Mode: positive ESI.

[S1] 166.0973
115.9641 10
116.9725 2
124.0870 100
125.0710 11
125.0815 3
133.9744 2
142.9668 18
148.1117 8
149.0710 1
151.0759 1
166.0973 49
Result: By mass alone: 125.0710 C6H9N2O+, 124.0870 C6H10N3+. No formula scored well. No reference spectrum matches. Observed at 7.6 min.

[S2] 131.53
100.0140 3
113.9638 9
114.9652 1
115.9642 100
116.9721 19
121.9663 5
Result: Reads as inorganic or metal-containing ion. Estimated probability 0.80. Observed at 7.6 min.

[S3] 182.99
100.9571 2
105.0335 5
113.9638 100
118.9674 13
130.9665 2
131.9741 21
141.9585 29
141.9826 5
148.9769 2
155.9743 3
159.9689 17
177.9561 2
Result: Reads as inorganic or metal-containing ion. Estimated probability 0.80. Observed at 7.7 min.

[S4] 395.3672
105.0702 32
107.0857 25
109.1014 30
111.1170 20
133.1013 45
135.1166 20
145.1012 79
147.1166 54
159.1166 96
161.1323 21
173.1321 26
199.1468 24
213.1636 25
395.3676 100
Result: By mass alone: 173.1321 C13H17+, 161.1323 C12H17+, 159.1166 C12H15+, 147.1166 C11H15+, 145.1012 C11H13+, 135.1166 C10H15+, 133.1013 C10H13+, 111.1170 C8H15+, 109.1014 C8H13+, 107.0857 C8H11+, 105.0702 C8H9+. No formula scored well. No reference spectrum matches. Observed at 7.7 min.

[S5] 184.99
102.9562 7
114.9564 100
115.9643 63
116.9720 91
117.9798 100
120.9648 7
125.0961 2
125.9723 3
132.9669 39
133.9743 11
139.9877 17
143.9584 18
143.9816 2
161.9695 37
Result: Reads as inorganic or metal-containing ion. Estimated probability 0.80. Observed at 7.7 min.

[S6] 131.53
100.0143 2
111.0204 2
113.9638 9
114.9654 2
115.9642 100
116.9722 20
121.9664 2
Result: Reads as inorganic or metal-containing ion. Estimated probability 0.80. Observed at 7.7 min.

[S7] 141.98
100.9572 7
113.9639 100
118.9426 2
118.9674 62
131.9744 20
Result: Reads as inorganic or metal-containing ion. Estimated probability 0.80. Observed at 7.7 min.

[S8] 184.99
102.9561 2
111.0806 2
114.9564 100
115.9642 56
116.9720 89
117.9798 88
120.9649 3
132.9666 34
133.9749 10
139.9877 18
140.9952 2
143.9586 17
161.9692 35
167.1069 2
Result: Reads as inorganic or metal-containing ion. Estimated probability 0.80. Observed at 7.8 min.

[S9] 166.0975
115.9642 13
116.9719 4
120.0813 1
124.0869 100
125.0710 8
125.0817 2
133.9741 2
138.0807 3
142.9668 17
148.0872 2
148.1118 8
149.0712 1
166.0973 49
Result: By mass alone: 125.0710 C6H9N2O+, 124.0869 C6H10N3+. No formula scored well. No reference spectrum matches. Observed at 7.8 min.

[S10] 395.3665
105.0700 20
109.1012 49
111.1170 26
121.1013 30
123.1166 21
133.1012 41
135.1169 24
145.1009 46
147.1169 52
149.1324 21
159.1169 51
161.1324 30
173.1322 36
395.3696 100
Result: By mass alone: 173.1322 C13H17+, 161.1324 C12H17+, 159.1169 C12H15+, 149.1324 C11H17+, 147.1169 C11H15+, 145.1009 C11H13+, 135.1169 C10H15+, 133.1012 C10H13+, 123.1166 C9H15+, 121.1013 C9H13+, 111.1170 C8H15+, 109.1012 C8H13+, 105.0700 C8H9+. No formula scored well. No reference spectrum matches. Observed at 7.8 min.

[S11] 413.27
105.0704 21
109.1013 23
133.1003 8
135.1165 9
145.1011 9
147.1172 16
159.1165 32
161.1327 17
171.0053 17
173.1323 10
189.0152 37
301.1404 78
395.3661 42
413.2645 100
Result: By mass alone: 173.1323 C13H17+, 161.1327 C12H17+, 159.1165 C12H15+, 147.1172 C11H15+, 145.1011 C11H13+, 135.1165 C10H15+, 109.1013 C8H13+, 105.0704 C8H9+. No formula scored well. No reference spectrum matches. Observed at 7.9 min.

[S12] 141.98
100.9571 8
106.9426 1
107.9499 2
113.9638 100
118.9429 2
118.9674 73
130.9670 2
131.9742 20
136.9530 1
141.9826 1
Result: Reads as inorganic or metal-containing ion. Estimated probability 0.80. Observed at 8.0 min.

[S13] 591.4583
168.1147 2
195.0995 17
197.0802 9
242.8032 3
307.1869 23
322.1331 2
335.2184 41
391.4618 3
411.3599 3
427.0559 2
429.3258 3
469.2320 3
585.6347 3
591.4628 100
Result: No formula scored well. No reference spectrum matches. Observed at 8.0 min.

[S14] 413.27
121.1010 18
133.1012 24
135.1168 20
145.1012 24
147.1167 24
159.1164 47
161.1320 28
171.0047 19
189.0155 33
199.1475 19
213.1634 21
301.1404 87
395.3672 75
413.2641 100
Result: By mass alone: 161.1320 C12H17+, 159.1164 C12H15+, 147.1167 C11H15+, 145.1012 C11H13+, 135.1168 C10H15+, 133.1012 C10H13+, 121.1010 C9H13+. No formula scored well. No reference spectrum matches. Observed at 8.0 min.

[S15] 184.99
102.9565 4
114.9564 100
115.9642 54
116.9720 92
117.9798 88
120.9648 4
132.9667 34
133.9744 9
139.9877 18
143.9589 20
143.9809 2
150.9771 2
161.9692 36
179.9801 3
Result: Reads as inorganic or metal-containing ion. Estimated probability 0.80. Observed at 8.0 min.

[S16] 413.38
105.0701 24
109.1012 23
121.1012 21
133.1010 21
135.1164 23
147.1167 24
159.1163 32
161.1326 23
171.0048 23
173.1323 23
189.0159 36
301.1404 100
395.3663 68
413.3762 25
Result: By mass alone: 173.1323 C13H17+, 161.1326 C12H17+, 159.1163 C12H15+, 147.1167 C11H15+, 135.1164 C10H15+, 133.1010 C10H13+, 121.1012 C9H13+, 109.1012 C8H13+, 105.0701 C8H9+. No formula scored well. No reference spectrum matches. Observed at 8.0 min.

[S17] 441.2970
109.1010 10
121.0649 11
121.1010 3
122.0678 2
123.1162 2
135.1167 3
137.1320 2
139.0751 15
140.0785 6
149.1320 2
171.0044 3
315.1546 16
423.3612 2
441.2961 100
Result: By mass alone: 149.1320 C11H17+, 137.1320 C10H17+, 135.1167 C10H15+, 123.1162 C9H15+, 121.1010 C9H13+, 121.0649 C8H9O+, 109.1010 C8H13+. No formula scored well. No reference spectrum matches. Observed at 8.0 min.

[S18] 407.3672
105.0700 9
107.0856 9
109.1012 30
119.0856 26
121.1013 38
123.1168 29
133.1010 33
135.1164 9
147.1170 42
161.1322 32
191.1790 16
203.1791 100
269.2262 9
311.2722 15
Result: By mass alone: 161.1322 C12H17+, 147.1170 C11H15+, 135.1164 C10H15+, 133.1010 C10H13+, 123.1168 C9H15+, 121.1013 C9H13+, 119.0856 C9H11+, 109.1012 C8H13+, 107.0856 C8H11+, 105.0700 C8H9+. No formula scored well. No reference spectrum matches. Observed at 8.0 min.

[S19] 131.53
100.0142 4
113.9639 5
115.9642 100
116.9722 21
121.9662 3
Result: Reads as inorganic or metal-containing ion. Estimated probability 0.80. Observed at 8.1 min.

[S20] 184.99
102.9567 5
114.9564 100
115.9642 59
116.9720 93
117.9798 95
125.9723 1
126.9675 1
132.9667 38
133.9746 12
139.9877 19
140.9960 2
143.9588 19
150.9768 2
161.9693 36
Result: Reads as inorganic or metal-containing ion. Estimated probability 0.80. Observed at 8.1 min.

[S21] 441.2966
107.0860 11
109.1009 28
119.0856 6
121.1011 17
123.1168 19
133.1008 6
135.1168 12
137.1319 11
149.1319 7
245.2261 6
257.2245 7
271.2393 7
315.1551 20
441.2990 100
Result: By mass alone: 149.1319 C11H17+, 137.1319 C10H17+, 135.1168 C10H15+, 133.1008 C10H13+, 123.1168 C9H15+, 121.1011 C9H13+, 119.0856 C9H11+, 109.1009 C8H13+, 107.0860 C8H11+. No formula scored well. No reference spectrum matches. Observed at 8.1 min.

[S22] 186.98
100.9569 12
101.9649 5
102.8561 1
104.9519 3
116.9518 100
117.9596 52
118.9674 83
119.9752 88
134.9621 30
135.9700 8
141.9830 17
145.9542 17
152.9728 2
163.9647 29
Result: Reads as inorganic or metal-containing ion. Estimated probability 0.80. Observed at 8.1 min.

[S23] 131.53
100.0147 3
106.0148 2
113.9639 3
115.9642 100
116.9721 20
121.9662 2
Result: Reads as inorganic or metal-containing ion. Estimated probability 0.80. Observed at 8.2 min.

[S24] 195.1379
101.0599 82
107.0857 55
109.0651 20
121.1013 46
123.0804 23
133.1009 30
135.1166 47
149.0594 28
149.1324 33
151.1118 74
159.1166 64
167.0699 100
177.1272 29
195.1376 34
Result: By mass alone: 151.1118 C10H15O+, 149.1324 C11H17+, 135.1166 C10H15+, 133.1009 C10H13+, 123.0804 C8H11O+, 121.1013 C9H13+, 109.0651 C7H9O+, 107.0857 C8H11+, 101.0599 C5H9O2+. No formula scored well. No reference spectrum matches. Observed at 8.2 min.

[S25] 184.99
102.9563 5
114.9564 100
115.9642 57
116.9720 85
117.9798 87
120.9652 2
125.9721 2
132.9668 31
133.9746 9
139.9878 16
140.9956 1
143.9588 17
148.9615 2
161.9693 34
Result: Reads as inorganic or metal-containing ion. Estimated probability 0.80. Observed at 8.2 min.

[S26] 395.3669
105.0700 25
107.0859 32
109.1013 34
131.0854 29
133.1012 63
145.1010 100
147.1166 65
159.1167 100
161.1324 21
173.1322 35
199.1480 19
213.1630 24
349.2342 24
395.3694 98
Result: By mass alone: 173.1322 C13H17+, 161.1324 C12H17+, 159.1167 C12H15+, 147.1166 C11H15+, 145.1010 C11H13+, 133.1012 C10H13+, 131.0854 C10H11+, 109.1013 C8H13+, 107.0859 C8H11+, 105.0700 C8H9+. No formula scored well. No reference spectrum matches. Observed at 8.3 min.

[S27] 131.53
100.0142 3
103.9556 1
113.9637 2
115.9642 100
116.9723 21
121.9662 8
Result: Reads as inorganic or metal-containing ion. Estimated probability 0.80. Observed at 8.3 min.

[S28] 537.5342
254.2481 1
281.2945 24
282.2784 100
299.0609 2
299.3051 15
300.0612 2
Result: No formula scored well. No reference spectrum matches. Observed at 8.3 min.

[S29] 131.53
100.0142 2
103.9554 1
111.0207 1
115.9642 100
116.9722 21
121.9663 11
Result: Reads as inorganic or metal-containing ion. Estimated probability 0.80. Observed at 8.4 min.

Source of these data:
Listed for the study as a whole: Homo sapiens, Felis catus
MS platform: qExactive
Sample: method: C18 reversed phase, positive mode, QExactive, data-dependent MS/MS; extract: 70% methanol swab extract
Data set: Fermentation Festival Samples GNPS
